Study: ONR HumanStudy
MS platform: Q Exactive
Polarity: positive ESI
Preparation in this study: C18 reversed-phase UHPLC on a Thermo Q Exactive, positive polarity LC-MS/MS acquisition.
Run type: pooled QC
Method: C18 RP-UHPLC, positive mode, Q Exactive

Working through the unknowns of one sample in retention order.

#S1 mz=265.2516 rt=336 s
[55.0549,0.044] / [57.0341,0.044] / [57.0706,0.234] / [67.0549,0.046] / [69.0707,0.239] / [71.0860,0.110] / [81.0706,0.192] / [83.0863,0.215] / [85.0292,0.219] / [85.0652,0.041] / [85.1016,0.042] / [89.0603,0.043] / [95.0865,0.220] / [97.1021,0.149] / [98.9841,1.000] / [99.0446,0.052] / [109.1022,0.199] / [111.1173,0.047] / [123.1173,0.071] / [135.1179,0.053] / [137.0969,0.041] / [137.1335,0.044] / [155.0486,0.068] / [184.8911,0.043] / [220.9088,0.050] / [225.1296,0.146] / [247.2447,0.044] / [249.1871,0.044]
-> The ion is C18H33O+. Estimated probability 1.00.
Annotated peaks: 55.0549: C4H7+ | 57.0341: C3H5O+ | 57.0706: C4H9+ | 67.0549: C5H7+ | 69.0707: C5H9+ | 71.0860: C5H11+ | 81.0706: C6H9+ | 83.0863: C6H11+ | 85.0652: C5H9O+ | 85.1016: C6H13+ | 95.0865: C7H11+ | 97.1021: C7H13+ | 109.1022: C8H13+ | 111.1173: C8H15+ | 123.1173: C9H15+ | 135.1179: C10H15+ | 137.0969: C9H13O+ | 137.1335: C10H17+

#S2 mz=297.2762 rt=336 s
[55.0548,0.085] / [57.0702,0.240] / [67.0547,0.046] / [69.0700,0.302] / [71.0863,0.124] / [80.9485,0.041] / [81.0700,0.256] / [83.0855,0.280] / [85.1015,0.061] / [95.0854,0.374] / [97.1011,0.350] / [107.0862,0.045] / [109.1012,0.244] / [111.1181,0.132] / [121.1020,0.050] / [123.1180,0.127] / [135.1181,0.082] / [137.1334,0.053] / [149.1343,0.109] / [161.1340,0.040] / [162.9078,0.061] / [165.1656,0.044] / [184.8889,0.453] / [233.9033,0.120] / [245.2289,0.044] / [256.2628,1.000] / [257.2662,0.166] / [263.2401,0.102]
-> Ion C19H37O2+, likely [M+H]+ of C19H36O2; structure open. Estimated probability 0.80.
Annotated peaks: 55.0548: C4H7+ | 57.0702: C4H9+ | 67.0547: C5H7+ | 69.0700: C5H9+ | 71.0863: C5H11+ | 81.0700: C6H9+ | 83.0855: C6H11+ | 85.1015: C6H13+ | 95.0854: C7H11+ | 97.1011: C7H13+ | 107.0862: C8H11+ | 109.1012: C8H13+ | 111.1181: C8H15+ | 121.1020: C9H13+ | 123.1180: C9H15+ | 135.1181: C10H15+ | 137.1334: C10H17+

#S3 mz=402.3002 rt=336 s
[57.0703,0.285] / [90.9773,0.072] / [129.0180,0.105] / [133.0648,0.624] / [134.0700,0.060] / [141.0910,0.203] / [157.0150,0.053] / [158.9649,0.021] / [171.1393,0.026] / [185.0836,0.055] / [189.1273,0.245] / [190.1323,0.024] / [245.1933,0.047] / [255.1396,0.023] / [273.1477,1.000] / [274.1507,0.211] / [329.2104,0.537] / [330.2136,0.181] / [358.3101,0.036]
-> Ion formula probably C23H41NNaO3+. Another ion of the same compound would help confirm this. Estimated probability 0.67.
Annotated peaks: 57.0703: C4H9+ | 133.0648: C9H9O+ | 141.0910: C8H13O2+ | 189.1273: C13H17O+ | 273.1477: C15H22NaO3+ | 329.2104: C19H30NaO3+

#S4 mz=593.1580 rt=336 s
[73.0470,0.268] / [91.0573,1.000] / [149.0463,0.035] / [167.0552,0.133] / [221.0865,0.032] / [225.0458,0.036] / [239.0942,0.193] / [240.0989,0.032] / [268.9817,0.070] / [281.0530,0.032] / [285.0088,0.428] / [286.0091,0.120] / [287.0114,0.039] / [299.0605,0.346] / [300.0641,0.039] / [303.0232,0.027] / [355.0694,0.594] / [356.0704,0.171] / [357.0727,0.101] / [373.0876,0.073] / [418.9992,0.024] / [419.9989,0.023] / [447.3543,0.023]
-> Reads as siloxane background ion. Estimated probability 0.95.

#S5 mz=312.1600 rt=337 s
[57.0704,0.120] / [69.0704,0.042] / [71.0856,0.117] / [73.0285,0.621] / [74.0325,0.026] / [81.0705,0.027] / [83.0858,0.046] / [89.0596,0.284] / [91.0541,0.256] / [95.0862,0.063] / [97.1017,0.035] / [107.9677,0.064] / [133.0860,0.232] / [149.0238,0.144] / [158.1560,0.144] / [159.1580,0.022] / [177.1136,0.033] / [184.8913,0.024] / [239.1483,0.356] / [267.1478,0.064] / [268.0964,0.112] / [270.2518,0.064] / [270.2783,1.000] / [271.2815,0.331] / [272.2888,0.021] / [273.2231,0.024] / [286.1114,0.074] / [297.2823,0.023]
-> Formula: undetermined. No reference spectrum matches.

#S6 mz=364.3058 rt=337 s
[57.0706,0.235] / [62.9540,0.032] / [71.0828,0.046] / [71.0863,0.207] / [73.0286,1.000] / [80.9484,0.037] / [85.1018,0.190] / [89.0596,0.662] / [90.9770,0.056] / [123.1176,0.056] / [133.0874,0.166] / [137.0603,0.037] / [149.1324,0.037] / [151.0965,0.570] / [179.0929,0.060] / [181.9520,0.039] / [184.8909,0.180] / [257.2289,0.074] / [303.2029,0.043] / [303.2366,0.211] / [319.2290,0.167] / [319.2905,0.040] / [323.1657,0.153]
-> [M+NH4]+ of C19H38O5; a weak lead is 2-[2-(2-dodecoxyethoxy)ethoxy]ethyl formate, CCCCCCCCCCCCOCCOCCOCCOC=O or something close to it. Likely class: Carboxylic acids and derivatives. Estimated probability 0.70.
Candidates for C19H38O5 [M+NH4]+, with the chance of each: 2-[2-(2-dodecoxyethoxy)ethoxy]ethyl formate, CCCCCCCCCCCCOCCOCCOCCOC=O 0.70 | none of these 0.30
Annotated peaks: 57.0706: C4H9+ | 71.0863: C5H11+ | 73.0286: C3H5O2+ | 85.1018: C6H13+ | 123.1176: C9H15+ | 151.0965: C6H15O4+ | 179.0929: C7H15O5+

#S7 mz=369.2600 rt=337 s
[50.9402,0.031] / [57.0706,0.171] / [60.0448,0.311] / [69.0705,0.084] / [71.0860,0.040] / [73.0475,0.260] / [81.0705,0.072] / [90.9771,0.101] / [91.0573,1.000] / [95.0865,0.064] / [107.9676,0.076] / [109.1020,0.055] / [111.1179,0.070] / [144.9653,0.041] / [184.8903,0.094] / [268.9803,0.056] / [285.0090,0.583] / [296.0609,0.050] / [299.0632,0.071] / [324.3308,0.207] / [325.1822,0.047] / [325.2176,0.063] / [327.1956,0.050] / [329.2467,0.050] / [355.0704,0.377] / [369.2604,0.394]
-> The ion is C19H38NaO5+. Another ion of the same compound would help confirm this. Some main peaks are unassigned, so the spectrum may be mixed.

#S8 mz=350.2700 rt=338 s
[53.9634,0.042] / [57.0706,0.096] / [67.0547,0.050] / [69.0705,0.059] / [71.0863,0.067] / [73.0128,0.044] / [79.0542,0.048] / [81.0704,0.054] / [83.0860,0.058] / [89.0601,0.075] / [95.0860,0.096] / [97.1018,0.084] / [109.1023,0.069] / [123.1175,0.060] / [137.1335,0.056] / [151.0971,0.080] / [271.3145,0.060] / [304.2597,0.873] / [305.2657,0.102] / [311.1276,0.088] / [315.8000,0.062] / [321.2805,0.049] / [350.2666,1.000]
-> Formula: undetermined. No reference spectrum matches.

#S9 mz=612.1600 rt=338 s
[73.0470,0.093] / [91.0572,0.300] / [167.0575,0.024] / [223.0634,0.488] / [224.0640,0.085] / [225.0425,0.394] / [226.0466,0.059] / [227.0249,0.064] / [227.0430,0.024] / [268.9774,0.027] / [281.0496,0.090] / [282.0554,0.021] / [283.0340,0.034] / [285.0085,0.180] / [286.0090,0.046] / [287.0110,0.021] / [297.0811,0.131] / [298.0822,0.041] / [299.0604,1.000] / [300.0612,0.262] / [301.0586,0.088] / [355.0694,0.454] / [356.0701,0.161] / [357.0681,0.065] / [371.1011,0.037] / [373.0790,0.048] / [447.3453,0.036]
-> Reads as siloxane background ion. Estimated probability 0.95.

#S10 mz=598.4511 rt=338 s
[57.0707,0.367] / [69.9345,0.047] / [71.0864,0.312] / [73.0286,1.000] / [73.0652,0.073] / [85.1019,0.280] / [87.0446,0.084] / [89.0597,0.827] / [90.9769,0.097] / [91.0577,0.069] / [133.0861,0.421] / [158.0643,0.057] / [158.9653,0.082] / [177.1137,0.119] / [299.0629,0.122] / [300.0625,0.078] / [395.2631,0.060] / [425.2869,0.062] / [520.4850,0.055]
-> Ion C30H64NO10+, likely [M+NH4]+ of C30H60O10; structure open. A better scan would help confirm this. Estimated probability 0.91.
Candidates for C30H60O10 [M+NH4]+, with the chance of each: CCCCCCCCCCCCCC(=O)OCCOCCOCCOCCOCCOCCOCCOCCO 0.42 | none of these 0.58
Annotated peaks: 57.0707: C4H9+ | 71.0864: C5H11+ | 73.0286: C3H5O2+ | 73.0652: C4H9O+ | 85.1019: C6H13+ | 87.0446: C4H7O2+ | 89.0597: C4H9O2+ | 133.0861: C6H13O3+ | 177.1137: C8H17O4+ | 395.2631: C19H39O8+

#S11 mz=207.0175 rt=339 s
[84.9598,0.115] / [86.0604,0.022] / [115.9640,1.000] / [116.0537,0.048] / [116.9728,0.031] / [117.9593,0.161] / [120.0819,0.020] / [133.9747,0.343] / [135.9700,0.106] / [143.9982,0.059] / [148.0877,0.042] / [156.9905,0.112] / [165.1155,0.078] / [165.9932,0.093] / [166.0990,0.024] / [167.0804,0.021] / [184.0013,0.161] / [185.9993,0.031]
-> Reads as inorganic or metal-containing ion. Estimated probability 0.80.

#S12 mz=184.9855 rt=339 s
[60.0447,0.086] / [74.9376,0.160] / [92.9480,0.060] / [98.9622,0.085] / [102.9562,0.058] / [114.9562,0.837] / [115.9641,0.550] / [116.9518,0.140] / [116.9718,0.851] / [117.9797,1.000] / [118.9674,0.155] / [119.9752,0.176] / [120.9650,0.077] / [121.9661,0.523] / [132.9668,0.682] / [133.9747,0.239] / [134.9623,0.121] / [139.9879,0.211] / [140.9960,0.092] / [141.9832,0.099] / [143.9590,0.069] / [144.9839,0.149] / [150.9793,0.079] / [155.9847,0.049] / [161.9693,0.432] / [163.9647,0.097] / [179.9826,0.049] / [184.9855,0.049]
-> Reads as inorganic or metal-containing ion. Estimated probability 0.80.

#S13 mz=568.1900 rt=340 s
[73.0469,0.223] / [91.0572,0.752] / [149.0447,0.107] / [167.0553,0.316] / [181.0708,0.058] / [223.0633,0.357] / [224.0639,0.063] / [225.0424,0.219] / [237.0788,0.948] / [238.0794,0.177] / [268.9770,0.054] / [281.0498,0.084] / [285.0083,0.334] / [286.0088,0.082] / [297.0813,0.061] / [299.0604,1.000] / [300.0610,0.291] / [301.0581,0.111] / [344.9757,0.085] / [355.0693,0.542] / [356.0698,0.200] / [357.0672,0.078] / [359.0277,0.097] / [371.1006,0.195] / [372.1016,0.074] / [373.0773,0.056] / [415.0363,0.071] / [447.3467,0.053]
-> Reads as siloxane background ion. Estimated probability 0.95.

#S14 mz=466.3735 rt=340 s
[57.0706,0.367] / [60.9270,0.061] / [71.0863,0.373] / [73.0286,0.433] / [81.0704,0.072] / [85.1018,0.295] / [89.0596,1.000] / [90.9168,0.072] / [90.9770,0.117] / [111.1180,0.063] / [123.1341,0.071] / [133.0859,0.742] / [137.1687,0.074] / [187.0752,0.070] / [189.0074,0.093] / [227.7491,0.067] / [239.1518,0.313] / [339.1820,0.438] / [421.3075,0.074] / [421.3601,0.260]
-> The ion is C24H52NO7+. A better scan would help confirm this. Estimated probability 0.97.
Annotated peaks: 57.0706: C4H9+ | 71.0863: C5H11+ | 73.0286: C3H5O2+ | 81.0704: C6H9+ | 85.1018: C6H13+ | 111.1180: C8H15+

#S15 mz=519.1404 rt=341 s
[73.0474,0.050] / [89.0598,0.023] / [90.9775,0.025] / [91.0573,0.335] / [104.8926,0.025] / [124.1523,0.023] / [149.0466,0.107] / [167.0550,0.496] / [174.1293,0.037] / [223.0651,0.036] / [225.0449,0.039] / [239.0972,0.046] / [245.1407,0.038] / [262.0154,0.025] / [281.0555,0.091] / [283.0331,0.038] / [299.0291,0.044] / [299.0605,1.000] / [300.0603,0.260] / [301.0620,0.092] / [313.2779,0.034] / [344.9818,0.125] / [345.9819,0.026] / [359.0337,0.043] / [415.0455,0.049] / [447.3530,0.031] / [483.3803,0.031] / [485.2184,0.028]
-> Reads as siloxane background ion. Estimated probability 0.95.
